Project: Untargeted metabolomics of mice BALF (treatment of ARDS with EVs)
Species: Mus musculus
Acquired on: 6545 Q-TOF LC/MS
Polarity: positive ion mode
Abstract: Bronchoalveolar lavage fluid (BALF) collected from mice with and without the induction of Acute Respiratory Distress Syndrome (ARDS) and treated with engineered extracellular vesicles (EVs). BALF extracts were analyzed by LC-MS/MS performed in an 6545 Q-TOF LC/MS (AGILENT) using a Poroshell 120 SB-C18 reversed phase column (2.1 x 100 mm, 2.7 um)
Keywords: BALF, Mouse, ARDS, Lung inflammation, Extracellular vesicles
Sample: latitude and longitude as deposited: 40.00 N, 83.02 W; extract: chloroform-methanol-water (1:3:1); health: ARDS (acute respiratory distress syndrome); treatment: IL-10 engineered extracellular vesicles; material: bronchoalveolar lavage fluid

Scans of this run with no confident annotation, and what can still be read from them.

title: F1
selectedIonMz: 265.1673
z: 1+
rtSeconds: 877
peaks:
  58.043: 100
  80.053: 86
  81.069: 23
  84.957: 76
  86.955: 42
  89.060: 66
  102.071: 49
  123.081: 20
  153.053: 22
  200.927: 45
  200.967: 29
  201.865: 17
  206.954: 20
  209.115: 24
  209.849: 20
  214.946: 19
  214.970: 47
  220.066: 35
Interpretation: Tentative composition C12H25O6+. This scan alone may not settle the call. Some main peaks are unassigned, so the spectrum may be mixed.

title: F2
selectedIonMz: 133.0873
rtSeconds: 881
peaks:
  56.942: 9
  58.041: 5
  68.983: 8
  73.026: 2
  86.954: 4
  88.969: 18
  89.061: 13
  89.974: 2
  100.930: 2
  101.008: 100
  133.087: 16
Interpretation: Tentative composition C6H13O3+. Possibly formed in the source. Some main peaks are unassigned, so the spectrum may be mixed.

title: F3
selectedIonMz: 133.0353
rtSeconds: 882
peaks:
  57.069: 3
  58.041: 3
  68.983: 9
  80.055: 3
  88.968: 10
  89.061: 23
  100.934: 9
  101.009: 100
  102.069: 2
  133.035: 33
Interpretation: Likely magnesium adduct ion: MgC3H9O4+. This scan alone may not settle the call. (p = 0.73)

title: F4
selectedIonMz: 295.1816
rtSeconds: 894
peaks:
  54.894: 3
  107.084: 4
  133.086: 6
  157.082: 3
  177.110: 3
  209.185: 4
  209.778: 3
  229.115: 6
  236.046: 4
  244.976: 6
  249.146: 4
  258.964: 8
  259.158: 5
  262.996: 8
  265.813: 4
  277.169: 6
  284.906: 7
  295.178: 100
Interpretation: Unassigned.

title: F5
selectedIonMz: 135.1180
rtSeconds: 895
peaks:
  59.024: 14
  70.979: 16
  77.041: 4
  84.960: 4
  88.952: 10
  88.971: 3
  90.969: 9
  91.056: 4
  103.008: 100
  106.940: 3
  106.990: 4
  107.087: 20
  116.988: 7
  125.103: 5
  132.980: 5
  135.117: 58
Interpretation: Tentative composition C10H15+.

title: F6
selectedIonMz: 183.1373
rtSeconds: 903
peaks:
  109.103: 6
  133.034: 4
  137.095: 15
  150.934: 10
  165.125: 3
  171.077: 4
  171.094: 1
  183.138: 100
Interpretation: Losses from the precursor: C2H6O to 137.095.

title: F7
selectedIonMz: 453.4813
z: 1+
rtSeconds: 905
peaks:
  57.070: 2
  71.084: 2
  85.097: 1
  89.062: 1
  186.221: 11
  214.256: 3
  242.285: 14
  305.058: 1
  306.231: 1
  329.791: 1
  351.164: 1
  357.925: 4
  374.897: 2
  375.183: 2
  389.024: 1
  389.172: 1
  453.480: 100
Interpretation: Tentative composition C29H61N2O+. This scan alone may not settle the call.

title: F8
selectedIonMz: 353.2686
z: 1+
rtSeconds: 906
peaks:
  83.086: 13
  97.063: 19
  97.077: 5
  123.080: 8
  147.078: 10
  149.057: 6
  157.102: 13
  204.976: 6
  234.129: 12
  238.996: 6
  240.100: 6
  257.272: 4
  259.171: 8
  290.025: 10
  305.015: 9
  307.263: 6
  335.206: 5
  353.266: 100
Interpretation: Tentative composition C19H38NaO4+. This ion alone may not settle the call.

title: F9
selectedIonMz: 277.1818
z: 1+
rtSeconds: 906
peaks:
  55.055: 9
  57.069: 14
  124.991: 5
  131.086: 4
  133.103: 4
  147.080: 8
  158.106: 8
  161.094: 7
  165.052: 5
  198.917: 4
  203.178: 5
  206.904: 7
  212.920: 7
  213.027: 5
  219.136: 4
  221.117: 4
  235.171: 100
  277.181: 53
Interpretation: The ion is C17H25O3+.

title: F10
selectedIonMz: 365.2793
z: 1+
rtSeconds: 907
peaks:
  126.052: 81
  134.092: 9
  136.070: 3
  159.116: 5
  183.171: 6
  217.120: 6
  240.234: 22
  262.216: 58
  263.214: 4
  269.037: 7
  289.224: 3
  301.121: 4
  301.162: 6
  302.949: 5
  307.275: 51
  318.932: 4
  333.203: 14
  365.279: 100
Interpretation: Tentatively Lauramidopropyl betaine, CCCCCCCCCCCC(=O)NCCC[N+](C)(C)CC(=O)[O-] or a related isomer (C19H38N2O3, [M+Na]+). This scan alone may not settle the call. (p = 0.52).
Chance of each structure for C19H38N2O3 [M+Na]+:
- Lauramidopropyl betaine, CCCCCCCCCCCC(=O)NCCC[N+](C)(C)CC(=O)[O-]: 52%
- not listed: 48%
Annotated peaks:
- m/z 126.052 C4H9NNaO2+
- m/z 240.234 C15H30NO+
- m/z 262.216 C15H29NNaO+
- m/z 263.214 C16H27N2O+
- m/z 307.275 C19H35N2O+ (loss of H3NaO2)
- m/z 365.279 precursor

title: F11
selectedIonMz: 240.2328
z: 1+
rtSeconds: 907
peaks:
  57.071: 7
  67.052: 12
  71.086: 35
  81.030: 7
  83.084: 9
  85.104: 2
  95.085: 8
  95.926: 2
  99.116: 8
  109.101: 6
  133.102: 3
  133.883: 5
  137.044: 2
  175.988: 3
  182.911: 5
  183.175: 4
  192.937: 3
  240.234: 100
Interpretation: The ion is C15H30NO+. This scan alone may not settle the call. (p = 0.96).
Annotated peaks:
- m/z 71.086 C5H11+
- m/z 95.085 C7H11+
- m/z 99.116 C7H15+
- m/z 109.101 C8H13+
- m/z 183.175 C12H23O+ (loss of C3H7N)
- m/z 240.234 precursor

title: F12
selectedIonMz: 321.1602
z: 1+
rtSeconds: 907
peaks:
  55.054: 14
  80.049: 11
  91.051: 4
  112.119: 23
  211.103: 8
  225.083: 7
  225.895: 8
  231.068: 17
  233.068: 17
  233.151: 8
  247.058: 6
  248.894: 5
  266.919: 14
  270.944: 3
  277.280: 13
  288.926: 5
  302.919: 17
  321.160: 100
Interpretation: No confident match or formula.

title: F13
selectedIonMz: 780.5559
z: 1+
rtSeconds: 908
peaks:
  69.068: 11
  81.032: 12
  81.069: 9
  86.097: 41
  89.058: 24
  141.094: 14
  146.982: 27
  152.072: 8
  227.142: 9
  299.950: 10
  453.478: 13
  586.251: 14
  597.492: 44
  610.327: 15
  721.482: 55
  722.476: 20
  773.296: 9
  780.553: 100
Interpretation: Likely the lipid PC 34:2 (C42H80NO8P, [M+Na]+). (p = 0.89).
Annotated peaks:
- m/z 81.032 C3H6NaO+
- m/z 86.097 C5H12N+
- m/z 146.982 C2H5NaO4P+
- m/z 152.072 C8H10NO2+
- m/z 597.492 C39H65O4+
- m/z 721.482 C39H71NaO8P+ (loss of C3H9N)
- m/z 722.476 C38H70NNaO8P+ (loss of C4H10)
- m/z 780.553 precursor

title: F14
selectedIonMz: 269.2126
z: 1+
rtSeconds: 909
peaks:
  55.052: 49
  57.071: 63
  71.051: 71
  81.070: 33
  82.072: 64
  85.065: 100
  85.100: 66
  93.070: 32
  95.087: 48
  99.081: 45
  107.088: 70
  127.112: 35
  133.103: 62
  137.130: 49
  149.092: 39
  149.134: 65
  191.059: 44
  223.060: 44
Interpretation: The ion is C16H29O3+. Some main peaks are unassigned, so the spectrum may be mixed.

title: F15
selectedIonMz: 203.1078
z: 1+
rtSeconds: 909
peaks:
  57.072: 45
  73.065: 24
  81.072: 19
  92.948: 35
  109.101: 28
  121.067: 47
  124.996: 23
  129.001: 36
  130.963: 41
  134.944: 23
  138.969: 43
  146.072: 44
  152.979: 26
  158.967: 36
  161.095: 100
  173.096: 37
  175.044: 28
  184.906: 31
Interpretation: Tentative composition C13H15O2+. Some main peaks are unassigned, so the spectrum may be mixed.

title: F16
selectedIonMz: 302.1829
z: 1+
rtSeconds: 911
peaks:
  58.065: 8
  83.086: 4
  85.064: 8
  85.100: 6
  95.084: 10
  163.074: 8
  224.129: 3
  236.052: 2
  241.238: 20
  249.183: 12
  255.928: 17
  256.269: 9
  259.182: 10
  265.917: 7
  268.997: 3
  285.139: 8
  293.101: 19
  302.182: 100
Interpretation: Not annotated.

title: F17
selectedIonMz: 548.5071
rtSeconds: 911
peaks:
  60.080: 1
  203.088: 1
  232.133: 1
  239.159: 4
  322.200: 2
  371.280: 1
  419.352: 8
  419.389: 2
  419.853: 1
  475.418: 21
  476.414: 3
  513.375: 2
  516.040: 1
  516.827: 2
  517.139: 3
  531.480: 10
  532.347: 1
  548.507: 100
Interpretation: Tentative composition C35H66NO3+. (p = 0.60).
Chance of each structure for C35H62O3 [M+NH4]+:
- Irganox 1076, CCCCCCCCCCCCCCCCCCOC(=O)CCc1cc(C(C)(C)C)c(O)c(C(C)(C)C)c1: 30%
- not listed: 70%
Annotated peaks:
- m/z 60.080 C3H10N+
- m/z 419.389 C28H51O2+
- m/z 475.418 C31H55O3+ (loss of C4H11N)
- m/z 476.414 C30H54NO3+ (loss of C5H12)
- m/z 531.480 C35H63O3+ (loss of NH3)
- m/z 548.507 precursor

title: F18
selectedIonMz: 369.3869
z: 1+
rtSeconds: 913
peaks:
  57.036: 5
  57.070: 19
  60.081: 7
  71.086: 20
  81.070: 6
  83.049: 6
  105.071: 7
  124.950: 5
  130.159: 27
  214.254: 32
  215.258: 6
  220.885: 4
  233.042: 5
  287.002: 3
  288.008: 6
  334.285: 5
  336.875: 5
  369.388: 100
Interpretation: Candidate ion formulas, none certain: C23H49N2O+ 0.33.

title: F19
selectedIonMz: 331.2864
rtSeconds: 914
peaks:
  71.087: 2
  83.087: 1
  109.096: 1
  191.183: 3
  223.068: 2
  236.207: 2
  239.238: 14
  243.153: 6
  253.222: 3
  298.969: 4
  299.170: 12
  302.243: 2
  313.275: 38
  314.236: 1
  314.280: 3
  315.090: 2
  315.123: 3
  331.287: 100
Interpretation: C19H39O4+; most likely C19H38O4 as [M+H]+. No structure assigned. (p = 0.76).
Annotated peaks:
- m/z 239.238 C16H31O+ (loss of C3H8O3)
- m/z 313.275 C19H37O3+ (loss of H2O)
- m/z 331.287 precursor

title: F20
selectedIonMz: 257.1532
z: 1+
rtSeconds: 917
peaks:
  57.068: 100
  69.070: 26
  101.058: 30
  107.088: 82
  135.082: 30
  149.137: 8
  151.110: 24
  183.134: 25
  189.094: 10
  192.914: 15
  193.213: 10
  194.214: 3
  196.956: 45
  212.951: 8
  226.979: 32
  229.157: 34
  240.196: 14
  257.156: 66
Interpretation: Losses from the precursor: CO to 229.157.

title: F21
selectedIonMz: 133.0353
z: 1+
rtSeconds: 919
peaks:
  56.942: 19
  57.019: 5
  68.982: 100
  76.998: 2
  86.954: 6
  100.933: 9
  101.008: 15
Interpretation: Likely magnesium adduct ion: MgC3H9O4+. (p = 0.74)

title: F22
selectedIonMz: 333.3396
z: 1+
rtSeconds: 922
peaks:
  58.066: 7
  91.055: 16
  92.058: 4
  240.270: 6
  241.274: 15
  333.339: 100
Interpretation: No annotation.

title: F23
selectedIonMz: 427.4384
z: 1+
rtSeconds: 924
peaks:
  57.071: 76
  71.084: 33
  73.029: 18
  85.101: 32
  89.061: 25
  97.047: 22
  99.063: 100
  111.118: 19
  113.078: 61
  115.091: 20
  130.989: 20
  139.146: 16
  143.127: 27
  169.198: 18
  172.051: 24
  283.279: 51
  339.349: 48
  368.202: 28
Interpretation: Not annotated.

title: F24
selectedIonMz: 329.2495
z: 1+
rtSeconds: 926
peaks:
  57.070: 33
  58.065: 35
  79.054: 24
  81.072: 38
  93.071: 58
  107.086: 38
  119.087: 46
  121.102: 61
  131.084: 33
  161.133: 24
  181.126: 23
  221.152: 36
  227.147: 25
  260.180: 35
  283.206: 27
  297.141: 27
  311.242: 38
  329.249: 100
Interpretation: The ion is C22H33O2+.

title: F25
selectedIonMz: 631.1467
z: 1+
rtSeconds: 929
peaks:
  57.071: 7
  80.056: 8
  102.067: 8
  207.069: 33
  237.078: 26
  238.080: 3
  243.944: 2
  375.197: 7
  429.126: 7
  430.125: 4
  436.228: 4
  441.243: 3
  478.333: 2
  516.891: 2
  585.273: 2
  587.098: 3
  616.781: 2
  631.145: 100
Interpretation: Tentative composition C31H28NaO13+. This ion alone may not settle the call.
